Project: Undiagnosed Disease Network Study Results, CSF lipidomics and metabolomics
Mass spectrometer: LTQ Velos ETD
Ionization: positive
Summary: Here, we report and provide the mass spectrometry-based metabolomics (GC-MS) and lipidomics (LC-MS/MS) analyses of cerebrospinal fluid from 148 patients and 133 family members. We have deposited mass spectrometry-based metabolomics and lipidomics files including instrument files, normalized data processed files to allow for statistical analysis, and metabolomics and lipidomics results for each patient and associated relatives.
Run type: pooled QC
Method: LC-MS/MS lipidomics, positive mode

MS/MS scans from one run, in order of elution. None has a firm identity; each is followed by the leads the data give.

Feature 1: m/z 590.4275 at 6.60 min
strong (>30%): 133.0864 165.0916 [C10H13O2+] 247.2065 [C17H27O+] 291.2330 [C19H31O2+]
medium (5-30%): 121.0651 [C8H9O+] 147.0809 [C10H11O+] 149.0966 [C10H13O+] 163.1122 [C11H15O+] 177.1127 209.1180 [C12H17O3+] 273.2221 [C19H29O+] 447.2604 [C22H39O9+]
weak (<5%): 131.0709 [C6H11O3+] 135.0809 191.1072 [C12H15O2+] 221.1395 335.2585 573.4011
What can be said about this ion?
Tentatively CCCCCCCCCc1ccc(OCCOCCOCCOCCOCCOCCOCCOCCO)cc1 or a related isomer (C31H56O9, [M+NH4]+).
Structure candidates for C31H56O9 [M+NH4]+, most likely first: CCCCCCCCCc1ccc(OCCOCCOCCOCCOCCOCCOCCOCCO)cc1: 0.32; CCCCCCC(C)(C)c1ccc(OCCOCCOCCOCCOCCOCCOCCOCCO)cc1: 0.06; CCC(C)CCC(CC)c1ccc(OCCOCCOCCOCCOCCOCCOCCOCCO)cc1: 0.04; CCCCC(CCCC)c1ccc(OCCOCCOCCOCCOCCOCCOCCOCCO)cc1: 0.04; CCCCCC(C)(CC)c1ccc(OCCOCCOCCOCCOCCOCCOCCOCCO)cc1: 0.03; not listed: 0.51

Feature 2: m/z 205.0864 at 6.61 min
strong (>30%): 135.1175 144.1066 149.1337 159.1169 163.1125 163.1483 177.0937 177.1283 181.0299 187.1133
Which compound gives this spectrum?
Ion formula probably C12H13O3+. A better scan would help confirm this.

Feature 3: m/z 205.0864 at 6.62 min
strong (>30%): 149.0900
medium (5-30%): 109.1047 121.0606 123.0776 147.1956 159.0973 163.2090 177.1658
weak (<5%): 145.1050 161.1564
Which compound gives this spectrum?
Ion formula probably C12H13O3+. A better scan would help confirm this. Some main peaks are unassigned, so the spectrum may be mixed.

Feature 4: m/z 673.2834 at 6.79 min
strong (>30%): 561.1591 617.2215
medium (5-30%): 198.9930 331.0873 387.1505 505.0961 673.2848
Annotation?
Candidate ion formulas, none certain: C33H46NaO13+ (93% of fragment height). Losses from the precursor: C4H8 to 617.2215.

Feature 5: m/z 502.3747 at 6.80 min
strong (>30%): 121.0651 [C8H9O+] 133.0864 165.0916 [C10H13O2+] 209.1180 [C12H17O3+] 247.2065 [C17H27O+] 291.2330 359.2078 [C18H31O7+]
medium (5-30%): 103.0392 [C4H7O3+] 147.0810 [C10H11O+] 149.0964 [C10H13O+] 177.1127 271.1550 [C14H23O5+] 315.1821 [C16H27O6+] 361.2742 485.3464
weak (<5%): 163.1121 [C11H15O+] 335.2594
Identity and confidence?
Tentatively CCCCCCCCCc1ccc(OCCOCCOCCOCCOCCOCCO)cc1 or a related isomer (C27H48O7, [M+NH4]+). Likely class: Benzene and substituted derivatives.
Structure candidates for C27H48O7 [M+NH4]+, most likely first: CCCCCCCCCc1ccc(OCCOCCOCCOCCOCCOCCO)cc1: 0.37; CCCCCCC(C)(C)c1ccc(OCCOCCOCCOCCOCCOCCO)cc1: 0.29; CCC(C)CCC(CC)c1ccc(OCCOCCOCCOCCOCCOCCO)cc1: 0.04; not listed: 0.30

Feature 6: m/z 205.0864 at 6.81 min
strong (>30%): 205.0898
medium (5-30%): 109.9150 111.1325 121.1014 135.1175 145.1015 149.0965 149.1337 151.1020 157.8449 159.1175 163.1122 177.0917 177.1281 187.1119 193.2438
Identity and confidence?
Ion formula probably C12H13O3+. A better scan would help confirm this.

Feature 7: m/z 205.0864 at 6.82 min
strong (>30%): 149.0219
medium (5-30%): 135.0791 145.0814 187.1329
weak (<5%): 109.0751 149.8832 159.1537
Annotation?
Ion formula probably C12H13O3+.

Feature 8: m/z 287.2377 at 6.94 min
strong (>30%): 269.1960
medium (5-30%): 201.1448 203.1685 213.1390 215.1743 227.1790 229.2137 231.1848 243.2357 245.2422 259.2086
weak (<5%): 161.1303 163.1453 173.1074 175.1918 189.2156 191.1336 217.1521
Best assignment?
Ion formula probably C20H31O+. A better scan would help confirm this. Some main peaks are unassigned, so the spectrum may be mixed.

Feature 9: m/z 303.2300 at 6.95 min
strong (>30%): 303.2325 [C20H31O2+ (precursor)]
medium (5-30%): 285.2224 [C20H29O+ (H2O lost)]
weak (<5%): 109.1014 [C8H13+] 123.1172 [C9H15+] 135.1172 [C10H15+] 147.1170 [C11H15+] 161.1333 [C12H17+] 179.1074 [C11H15O2+] 201.1649 [C15H21+] 215.1801 [C16H23+ (C4H8O2 lost)] 229.1586 [C16H21O+ (C4H10O lost)] 233.1541 [C15H21O2+ (C5H10 lost)] 243.2118 [C18H27+ (C2H4O2 lost)] 245.1907 [C17H25O+ (C3H6O lost)] 247.1699 [C16H23O2+ (C4H8 lost)] 257.2274 [C19H29+ (CH2O2 lost)] 267.2118 [C20H27+ (2 H2O lost)] 275.2373 [C19H31O+ (CO lost)]
Best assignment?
Ion formula probably C20H31O2+.

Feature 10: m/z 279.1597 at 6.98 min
strong (>30%): 149.0239 [C8H5O3+]
weak (<5%): 279.1559
Annotation?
Tentatively Dibutyl phthalate, CCCCOC(=O)c1ccccc1C(=O)OCCCC or a related isomer (C16H22O4, [M+H]+). Likely class: Benzene and substituted derivatives.
Structure candidates for C16H22O4 [M+H]+, most likely first: Dibutyl phthalate, CCCCOC(=O)c1ccccc1C(=O)OCCCC: 0.52; Diisobutyl phthalate, CC(C)COC(=O)c1ccccc1C(=O)OCC(C)C: 0.07; MEHP, CCCCC(CC)COC(=O)c1ccccc1C(=O)O: 0.05; not listed: 0.36

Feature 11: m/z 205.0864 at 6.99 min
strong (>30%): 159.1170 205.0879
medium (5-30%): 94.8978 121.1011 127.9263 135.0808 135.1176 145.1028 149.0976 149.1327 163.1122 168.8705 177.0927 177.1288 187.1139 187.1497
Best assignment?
Ion formula probably C12H13O3+. A better scan would help confirm this.

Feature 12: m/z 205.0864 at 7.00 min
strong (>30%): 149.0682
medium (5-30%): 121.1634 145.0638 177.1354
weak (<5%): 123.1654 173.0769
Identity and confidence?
Ion formula probably C12H13O3+. A better scan would help confirm this. Some main peaks are unassigned, so the spectrum may be mixed.

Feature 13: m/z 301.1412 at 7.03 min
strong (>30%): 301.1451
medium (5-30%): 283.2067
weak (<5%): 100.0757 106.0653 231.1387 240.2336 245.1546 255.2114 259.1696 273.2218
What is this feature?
Composition C16H22NaO4+; not identified further. Another ion of the same compound would help confirm this.

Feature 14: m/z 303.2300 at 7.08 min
strong (>30%): 303.2325 [C20H31O2+ (precursor)]
medium (5-30%): 275.2376 [C19H31O+ (CO lost)] 285.2223 [C20H29O+ (H2O lost)]
weak (<5%): 109.1015 [C8H13+] 113.0964 [C7H13O+] 123.1170 [C9H15+] 127.1119 [C8H15O+] 137.1327 [C10H17+] 147.1165 [C11H15+] 189.1650 [C14H21+] 201.1647 [C15H21+] 215.1800 [C16H23+ (C4H8O2 lost)] 233.1539 [C15H21O2+ (C5H10 lost)] 243.2112 [C18H27+ (C2H4O2 lost)] 245.1905 [C17H25O+ (C3H6O lost)] 247.1708 [C16H23O2+ (C4H8 lost)] 257.2270 [C19H29+ (CH2O2 lost)] 267.2110 [C20H27+ (2 H2O lost)]
Annotation?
Ion formula probably C20H31O2+.

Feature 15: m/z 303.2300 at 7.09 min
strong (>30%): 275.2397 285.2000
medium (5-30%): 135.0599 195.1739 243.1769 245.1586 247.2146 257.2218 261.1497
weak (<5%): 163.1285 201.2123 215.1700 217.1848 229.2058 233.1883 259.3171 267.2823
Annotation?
Ion formula probably C18H32NaO2+. A better scan would help confirm this. Some main peaks are unassigned, so the spectrum may be mixed.

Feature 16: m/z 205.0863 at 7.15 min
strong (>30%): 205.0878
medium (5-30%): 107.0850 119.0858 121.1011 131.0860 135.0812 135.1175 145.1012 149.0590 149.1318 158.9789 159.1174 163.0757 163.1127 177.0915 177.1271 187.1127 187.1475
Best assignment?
Ion formula probably C12H13O3+.

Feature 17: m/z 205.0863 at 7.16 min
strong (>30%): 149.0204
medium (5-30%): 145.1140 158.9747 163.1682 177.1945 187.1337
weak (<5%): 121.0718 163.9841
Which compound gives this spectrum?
Ion formula probably C12H13O3+. Some main peaks are unassigned, so the spectrum may be mixed.

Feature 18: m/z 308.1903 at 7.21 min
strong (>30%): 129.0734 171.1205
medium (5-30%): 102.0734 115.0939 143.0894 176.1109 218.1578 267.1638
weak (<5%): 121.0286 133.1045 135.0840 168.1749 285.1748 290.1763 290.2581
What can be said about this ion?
Candidate ion formulas, none certain: C14H30NO4S+ (72% of fragment height). If right, neutral C14H29NO4S, [M+H]+. Assuming C14H30NO4S+: main product ions: 267.1638 C12H27O4S+, 218.1578 C11H24NOS+, 176.1109 C8H18NOS+, 171.1205 C10H19S+, 168.1749 C11H22N+, 143.0894 C8H15S+, 133.1045 C7H17S+, 129.0734 C7H13S+, 121.0286 C7H5O2+.

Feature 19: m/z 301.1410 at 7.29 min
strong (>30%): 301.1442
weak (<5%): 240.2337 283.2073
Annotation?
Composition C16H22NaO4+; not identified further. Another ion of the same compound would help confirm this.

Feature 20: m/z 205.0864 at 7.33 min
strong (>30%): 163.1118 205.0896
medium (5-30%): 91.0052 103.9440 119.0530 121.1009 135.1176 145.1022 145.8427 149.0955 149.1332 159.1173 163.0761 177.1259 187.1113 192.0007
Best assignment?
Ion formula probably C12H13O3+. A better scan would help confirm this.

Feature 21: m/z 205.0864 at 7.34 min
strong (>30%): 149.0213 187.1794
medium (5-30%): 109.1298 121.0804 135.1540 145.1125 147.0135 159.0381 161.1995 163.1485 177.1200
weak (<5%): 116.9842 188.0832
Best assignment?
Ion formula probably C12H13O3+. A better scan would help confirm this. Some main peaks are unassigned, so the spectrum may be mixed.

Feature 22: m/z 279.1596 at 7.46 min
strong (>30%): 149.0238 [C8H5O3+]
medium (5-30%): 279.1560
Identity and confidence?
Likely formula C16H22O4 ([M+H]+, ion C16H23O4+). Likely class: Benzene and substituted derivatives.
Structure candidates for C16H22O4 [M+H]+, most likely first: Dibutyl phthalate, CCCCOC(=O)c1ccccc1C(=O)OCCCC: 0.34; Diisobutyl phthalate, CC(C)COC(=O)c1ccccc1C(=O)OCC(C)C: 0.05; Octyl hydrogen phthalate, CCCCCCCCOC(=O)c1ccccc1C(=O)O: 0.04; not listed: 0.57

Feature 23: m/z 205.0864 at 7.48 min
strong (>30%): 149.0973 [C10H13O+ (C2O2 lost)] 187.1608
medium (5-30%): 102.9766 121.1310 145.0945 147.1358 159.1866 163.2019 177.0637
weak (<5%): 161.1585 164.0812
What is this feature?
Ion formula probably C12H13O3+.
Structure candidates for C12H12O3 [M+H]+, most likely first: 4-ethyl-7-methoxycoumarin, CCc1cc(=O)oc2cc(OC)ccc12: 0.28; 7-hydroxy-4-propyl-2H-chromen-2-one, CCCc1cc(=O)oc2cc(O)ccc12: 0.06; not listed: 0.66

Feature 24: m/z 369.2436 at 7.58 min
strong (>30%): 205.1230 [C13H17O2+] 369.2432 [C24H33O3+ (precursor)]
medium (5-30%): 313.1808 [C20H25O3+ (C4H8 lost)]
weak (<5%): 193.1228 [C12H17O2+] 310.2238 327.0794 336.3271
Identity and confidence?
Ion formula probably C24H33O3+.

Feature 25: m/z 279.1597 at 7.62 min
strong (>30%): 149.0238 [C8H5O3+]
medium (5-30%): 279.1570 [C16H23O4+ (precursor)]
What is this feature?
Tentatively Dibutyl phthalate, CCCCOC(=O)c1ccccc1C(=O)OCCCC or a related isomer (C16H22O4, [M+H]+).
Structure candidates for C16H22O4 [M+H]+, most likely first: Dibutyl phthalate, CCCCOC(=O)c1ccccc1C(=O)OCCCC: 0.52; Diisobutyl phthalate, CC(C)COC(=O)c1ccccc1C(=O)OCC(C)C: 0.07; MEHP, CCCCC(CC)COC(=O)c1ccccc1C(=O)O: 0.05; not listed: 0.36
